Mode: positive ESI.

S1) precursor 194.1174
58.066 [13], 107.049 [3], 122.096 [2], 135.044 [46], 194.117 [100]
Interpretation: Losses from the precursor: C3H9N to 135.044. [M]+ of C11H16NO2; a weak lead is (4-carboxyphenyl)methyl-trimethylazanium, C[N+](C)(C)Cc1ccc(C(=O)O)cc1 or something close to it. (p = 0.52). Observed at 370 s.
Chance of each structure for C11H16NO2 [M]+: (4-carboxyphenyl)methyl-trimethylazanium, C[N+](C)(C)Cc1ccc(C(=O)O)cc1 (0.39); (3-carboxyphenyl)methyl-trimethylazanium, C[N+](C)(C)Cc1cccc(C(=O)O)c1 (0.06); none of these (0.55)

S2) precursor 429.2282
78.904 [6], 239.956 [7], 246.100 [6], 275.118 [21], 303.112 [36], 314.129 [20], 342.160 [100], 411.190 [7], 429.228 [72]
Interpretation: [M+H]+ of C26H28N4O2; best candidate, uncertain: Cc1ccc(-c2nc(C(=O)NCCCN3CCOCC3)cc3c2[nH]c2ccccc23)cc1. Likely class: Harmala alkaloids. (p = 0.55). Observed at 371 s.
Chance of each structure for C26H28N4O2 [M+H]+: Cc1ccc(-c2nc(C(=O)NCCCN3CCOCC3)cc3c2[nH]c2ccccc23)cc1 (0.55); Cc1ccccc1-c1nc(C(=O)NCCCN2CCOCC2)cc2c1[nH]c1ccccc12 (0.15); none of these (0.30)

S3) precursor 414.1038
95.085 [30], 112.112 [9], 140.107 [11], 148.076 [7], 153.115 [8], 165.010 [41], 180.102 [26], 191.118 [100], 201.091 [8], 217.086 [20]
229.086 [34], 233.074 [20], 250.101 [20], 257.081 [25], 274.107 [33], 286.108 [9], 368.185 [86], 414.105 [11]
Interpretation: [M+H]+ of C21H20ClN3O2S; a weak lead is O=C(C=Cc1ccc(Cl)cc1)NC(=S)N1CC2CC(C1)c1cccc(=O)n1C2 or something close to it. (p = 0.56). Observed at 372 s.
Chance of each structure for C21H20ClN3O2S [M+H]+: O=C(C=Cc1ccc(Cl)cc1)NC(=S)N1CC2CC(C1)c1cccc(=O)n1C2 (0.37); none of these (0.63)

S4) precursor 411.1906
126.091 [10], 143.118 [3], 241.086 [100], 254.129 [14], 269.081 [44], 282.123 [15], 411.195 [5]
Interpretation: Tentative composition C23H27N2O5+. (p = 0.54). Observed at 375 s.

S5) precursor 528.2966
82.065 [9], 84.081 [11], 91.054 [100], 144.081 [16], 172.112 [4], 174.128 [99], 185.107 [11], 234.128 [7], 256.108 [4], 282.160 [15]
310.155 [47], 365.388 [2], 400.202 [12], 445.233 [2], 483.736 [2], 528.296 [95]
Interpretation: Likely CC(C)C(C(=O)NC1CCN(Cc2ccccc2)CC1)N1C(=O)N2CCc3c([nH]c4ccccc34)C2(C)C1=O or a close isomer (C31H37N5O3, [M+H]+). Likely class: Carboxylic acids and derivatives. (p = 0.76). Observed at 376 s.
Chance of each structure for C31H37N5O3 [M+H]+: CC(C)C(C(=O)NC1CCN(Cc2ccccc2)CC1)N1C(=O)N2CCc3c([nH]c4ccccc34)C2(C)C1=O (0.76); none of these (0.24)

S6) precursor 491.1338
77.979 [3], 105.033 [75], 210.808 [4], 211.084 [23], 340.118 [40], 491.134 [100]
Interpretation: [M+Na]+ of C25H25ClN2O5, probably CCCc1cc(=O)oc2cc(OCC(=O)N3CC4CC(C3)c3cccc(=O)n3C4)c(Cl)cc12. Likely class: Lupin alkaloids. Another ion of the same compound would help confirm this. (p = 0.71). Observed at 377 s.

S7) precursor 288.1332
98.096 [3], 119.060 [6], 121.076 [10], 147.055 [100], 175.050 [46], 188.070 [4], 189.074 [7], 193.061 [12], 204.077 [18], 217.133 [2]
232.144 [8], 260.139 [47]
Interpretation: Losses from the precursor: CO to 260.139. Fragments with one fitting formula: 121.076 C7H9N2+, 119.060 C7H7N2+. Observed at 379 s.

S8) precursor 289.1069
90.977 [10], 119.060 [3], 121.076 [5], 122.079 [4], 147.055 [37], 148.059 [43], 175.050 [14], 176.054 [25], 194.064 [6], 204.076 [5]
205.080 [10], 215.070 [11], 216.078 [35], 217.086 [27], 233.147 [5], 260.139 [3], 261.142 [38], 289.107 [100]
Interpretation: Fragments with one fitting formula: 121.076 C7H9N2+, 119.060 C7H7N2+. Observed at 379 s.

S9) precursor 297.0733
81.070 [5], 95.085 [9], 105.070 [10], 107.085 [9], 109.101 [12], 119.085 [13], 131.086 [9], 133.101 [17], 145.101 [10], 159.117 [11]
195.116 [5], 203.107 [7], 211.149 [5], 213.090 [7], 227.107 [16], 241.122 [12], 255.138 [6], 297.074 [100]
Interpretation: Fragments: 145.101 C11H13+, 119.085 C9H11+. Tentative composition C15H14NaO5+. Observed at 381 s.

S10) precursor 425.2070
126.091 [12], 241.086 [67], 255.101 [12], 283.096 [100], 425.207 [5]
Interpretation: Fragment formulas: 283.096 C17H15O4+, 255.101 C16H15O3+, 241.086 C15H13O3+, 126.091 C7H12NO+. Likely Cc1coc2c(C)c3oc(=O)c(CCC(=O)NCCCN4CCCC4=O)c(C)c3cc12 or a close isomer (C24H28N2O5, [M+H]+). Likely class: Coumarins and derivatives. (p = 0.78). Observed at 382 s.
Chance of each structure for C24H28N2O5 [M+H]+: Cc1oc2cc3oc(=O)c(CCC(=O)NCCCN4CCCC4=O)c(C)c3cc2c1C (0.30); Cc1coc2c(C)c3oc(=O)c(CCC(=O)NCCCN4CCCC4=O)c(C)c3cc12 (0.24); none of these (0.46)

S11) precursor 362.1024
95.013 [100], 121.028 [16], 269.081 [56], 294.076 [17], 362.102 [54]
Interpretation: Main product ions: 294.076 C17H12NO4+, 269.081 C16H13O4+, 121.028 C7H5O2+, 95.013 C5H3O2+. [M+H]+ of C21H15NO5; a weak lead is COc1ccc(-c2c(NC(=O)c3ccco3)oc3ccccc3c2=O)cc1 or something close to it. Likely class: Isoflavonoids. (p = 0.51). Observed at 389 s.
Chance of each structure for C21H15NO5 [M+H]+: COc1cccc(-c2c(NC(=O)c3ccco3)oc3ccccc3c2=O)c1 (0.30); COc1ccc(-c2c(NC(=O)c3ccco3)oc3ccccc3c2=O)cc1 (0.09); none of these (0.61)

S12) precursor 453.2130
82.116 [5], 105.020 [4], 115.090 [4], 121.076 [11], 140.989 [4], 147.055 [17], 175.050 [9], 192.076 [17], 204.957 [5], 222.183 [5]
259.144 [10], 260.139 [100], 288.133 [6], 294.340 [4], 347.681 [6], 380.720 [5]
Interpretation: Likely CC(C)CC(NC(=O)N1CC(=O)Nc2ccccc21)C(=O)NC(Cc1ccccc1)C(=O)O or a close isomer (C24H28N4O5, [M+H]+). Likely class: Carboxylic acids and derivatives. (p = 0.75). Observed at 391 s.
Chance of each structure for C24H28N4O5 [M+H]+: CC(C)CC(NC(=O)N1CC(=O)Nc2ccccc21)C(=O)NC(Cc1ccccc1)C(=O)O (0.27); CCC(C)C(NC(=O)N1CC(=O)Nc2ccccc21)C(=O)NC(Cc1ccccc1)C(=O)O (0.06); none of these (0.67)

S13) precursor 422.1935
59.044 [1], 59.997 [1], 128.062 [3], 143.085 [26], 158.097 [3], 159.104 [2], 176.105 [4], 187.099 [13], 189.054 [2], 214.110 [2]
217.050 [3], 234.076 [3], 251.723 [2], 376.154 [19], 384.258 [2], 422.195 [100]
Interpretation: Likely CCc1cc(=O)oc2c(C)c(OCC(=O)N3CCC4(O)CCCCC4C3)ccc12 or a close isomer (C23H29NO5, [M+Na]+). Likely class: Coumarins and derivatives. Another ion of the same compound would help confirm this. (p = 0.80). Observed at 392 s.

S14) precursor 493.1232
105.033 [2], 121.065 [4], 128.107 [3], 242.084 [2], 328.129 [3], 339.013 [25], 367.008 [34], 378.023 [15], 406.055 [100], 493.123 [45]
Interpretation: Likely O=C(NCCCN1CCOCC1)c1cc2c([nH]c3ccccc32)c(-c2cccc(Br)c2)n1 or a close isomer (C25H25BrN4O2, [M+H]+). Likely class: Harmala alkaloids. (p = 0.82). Observed at 395 s.
Chance of each structure for C25H25BrN4O2 [M+H]+: O=C(NCCCN1CCOCC1)c1cc2c([nH]c3ccccc32)c(-c2cccc(Br)c2)n1 (0.44); O=C(NCCCN1CCOCC1)c1cc2c3ccccc3nc-2c(-c2cccc(Br)c2)[nH]1 (0.24); none of these (0.32)

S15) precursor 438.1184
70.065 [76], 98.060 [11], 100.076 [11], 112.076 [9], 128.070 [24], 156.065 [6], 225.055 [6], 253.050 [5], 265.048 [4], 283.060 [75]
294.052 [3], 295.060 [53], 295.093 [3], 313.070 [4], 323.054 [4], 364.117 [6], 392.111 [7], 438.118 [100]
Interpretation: Peaks explained: 295.060 C17H11O5+, 283.060 C16H11O5+, 128.070 C6H10NO2+, 70.065 C4H8N+. [M+H]+ of C23H19NO8, probably O=C1C(=Cc2ccc3c(c2)OCO3)Oc2cc(OCC(=O)N3CCCC3C(=O)O)ccc21. (p = 0.81). Observed at 398 s.
Chance of each structure for C23H19NO8 [M+H]+: O=C1C(=Cc2ccc3c(c2)OCO3)Oc2cc(OCC(=O)N3CCCC3C(=O)O)ccc21 (0.81); none of these (0.19)

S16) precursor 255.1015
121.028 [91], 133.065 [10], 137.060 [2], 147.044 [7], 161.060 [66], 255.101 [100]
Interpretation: [M+H]+ of C16H14O3; a weak lead is 1-(4-hydroxyphenyl)-3-(4-methoxyphenyl)prop-2-en-1-one, COc1ccc(C=CC(=O)c2ccc(O)cc2)cc1 or something close to it. Likely class: Linear 1,3-diarylpropanoids. (p = 0.50). Observed at 399 s.
Chance of each structure for C16H14O3 [M+H]+: 2'-Hydroxy-4-methoxychalcone, COc1ccc(C=CC(=O)c2ccccc2O)cc1 (0.11); 1-(4-hydroxyphenyl)-3-(4-methoxyphenyl)prop-2-en-1-one, COc1ccc(C=CC(=O)c2ccc(O)cc2)cc1 (0.05); none of these (0.84)

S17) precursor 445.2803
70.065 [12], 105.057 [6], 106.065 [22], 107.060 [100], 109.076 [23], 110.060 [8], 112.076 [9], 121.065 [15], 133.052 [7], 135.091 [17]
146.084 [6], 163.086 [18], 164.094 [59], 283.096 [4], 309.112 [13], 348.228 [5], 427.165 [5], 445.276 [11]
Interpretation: [M+H]+ of C24H36N4O4; best candidate, uncertain: COc1ccccc1CNC(=O)C(NC(=O)C1CCN(C(=O)C2CCCN2)CC1)C(C)C. Likely class: Carboxylic acids and derivatives. A better scan would help confirm this. (p = 0.66). Observed at 399 s.
Chance of each structure for C24H36N4O4 [M+H]+: COc1ccccc1CNC(=O)C(NC(=O)C1CCN(C(=O)C2CCCN2)CC1)C(C)C (0.66); none of these (0.34)

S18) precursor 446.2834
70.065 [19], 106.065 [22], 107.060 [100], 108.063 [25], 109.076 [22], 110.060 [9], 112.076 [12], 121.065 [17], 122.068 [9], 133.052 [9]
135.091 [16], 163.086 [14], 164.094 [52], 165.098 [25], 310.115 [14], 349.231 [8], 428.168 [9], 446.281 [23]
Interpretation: [M+H]+ of C24H36N4O4; best candidate, uncertain: COc1ccccc1CNC(=O)C(NC(=O)C1CCN(C(=O)C2CCCN2)CC1)C(C)C. Likely class: Carboxylic acids and derivatives. The selected precursor is its M+1 isotope peak. (p = 0.66). Observed at 400 s.

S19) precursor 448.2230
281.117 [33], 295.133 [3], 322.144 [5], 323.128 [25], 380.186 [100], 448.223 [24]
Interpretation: Likely Cc1c(CCC(=O)NCCCn2ccnc2)c(=O)oc2c(C)c3oc4c(c3cc12)CCCC4 or a close isomer (C26H29N3O4, [M+H]+). Likely class: Coumarins and derivatives. (p = 0.78). Observed at 408 s.
Chance of each structure for C26H29N3O4 [M+H]+: Cc1c(CCC(=O)NCCCn2ccnc2)c(=O)oc2c(C)c3oc4c(c3cc12)CCCC4 (0.39); none of these (0.61)

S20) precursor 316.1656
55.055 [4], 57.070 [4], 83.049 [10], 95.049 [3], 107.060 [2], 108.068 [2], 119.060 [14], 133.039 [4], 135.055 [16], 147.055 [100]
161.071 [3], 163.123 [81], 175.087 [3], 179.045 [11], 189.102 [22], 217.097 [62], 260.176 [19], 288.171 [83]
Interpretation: Losses from the precursor: CO to 288.171. Tentative composition C17H22N3O3+. (p = 0.56). Observed at 408 s.
Chance of each structure for C17H23N3O4 [M+H-H2O]+: CC(C)C(NC(=O)N1c2ccccc2NC(=O)C1C(C)C)C(=O)O (0.26); none of these (0.74)

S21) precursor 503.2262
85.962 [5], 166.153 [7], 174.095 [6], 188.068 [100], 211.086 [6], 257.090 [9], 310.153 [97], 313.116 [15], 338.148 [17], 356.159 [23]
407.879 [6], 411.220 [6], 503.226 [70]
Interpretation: [M+Na]+ of C26H32N4O5; a weak lead is CC(C)C(NC(=O)N1c2ccccc2N=C(O)C1C(C)C)C(=O)NC(Cc1ccccc1)C(=O)O or something close to it. Likely class: Carboxylic acids and derivatives. Another ion of the same compound would help confirm this. (p = 0.59). Observed at 409 s.

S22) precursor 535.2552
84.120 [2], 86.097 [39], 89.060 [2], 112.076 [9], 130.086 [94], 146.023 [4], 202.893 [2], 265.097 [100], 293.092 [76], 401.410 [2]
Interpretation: [M+H]+ of C29H34N4O6; a weak lead is CCC(C)C(NC(=O)C(Cc1ccccc1)n1c(=O)[nH]c2ccccc2c1=O)C(=O)N1CCC(C(=O)O)CC1 or something close to it. Likely class: Carboxylic acids and derivatives. (p = 0.51). Observed at 409 s.
Chance of each structure for C29H34N4O6 [M+H]+: CCC(C)C(NC(=O)C(Cc1ccccc1)n1c(=O)[nH]c2ccccc2c1=O)C(=O)N1CCC(C(=O)O)CC1 (0.11); CC(C)CC(NC(=O)C(Cc1ccccc1)n1c(O)nc2ccccc2c1=O)C(=O)N1CCC(C(=O)O)CC1 (0.08); none of these (0.81)

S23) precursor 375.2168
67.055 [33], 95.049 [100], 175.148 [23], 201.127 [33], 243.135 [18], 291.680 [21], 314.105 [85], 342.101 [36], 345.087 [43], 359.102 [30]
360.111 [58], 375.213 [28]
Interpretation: The ion is C22H31O5+. Observed at 410 s.

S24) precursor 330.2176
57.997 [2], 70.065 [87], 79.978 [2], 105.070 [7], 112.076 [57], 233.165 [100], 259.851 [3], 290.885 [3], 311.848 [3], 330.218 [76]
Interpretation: Fragment formulas: 233.165 C14H21N2O+, 112.076 C6H10NO+, 70.065 C4H8N+. Likely formula C19H27N3O2 ([M+H]+, ion C19H28N3O2+). (p = 0.86). Observed at 412 s.
Chance of each structure for C19H27N3O2 [M+H]+: Cc1ccc(CNC(=O)C2CCN(C(=O)C3CCCN3)CC2)cc1 (0.16); none of these (0.84)

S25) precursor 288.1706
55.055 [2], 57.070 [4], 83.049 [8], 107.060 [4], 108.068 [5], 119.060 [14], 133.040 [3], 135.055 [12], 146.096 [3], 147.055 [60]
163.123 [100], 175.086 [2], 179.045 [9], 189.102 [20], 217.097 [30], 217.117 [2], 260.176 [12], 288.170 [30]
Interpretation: Losses from the precursor: CO to 260.176. Fragments with one fitting formula: 163.123 C10H15N2+, 119.060 C7H7N2+, 83.049 C5H7O+. Candidate ion formulas, none certain: C16H22N3O2+ (score 0.70, explains 81%). Top candidate: [M+H]+ of C16H21N3O2. Observed at 412 s.

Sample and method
Instrument: Q Exactive
Preparation in this study: Natural product library mixture, with and without UV exposure, analysed by LC-MS on a Q Exactive.
Sample: material: natural products mixture; treatment: no UV (control)
Study: NIH Natural products mixture exposed to UV light
Accession: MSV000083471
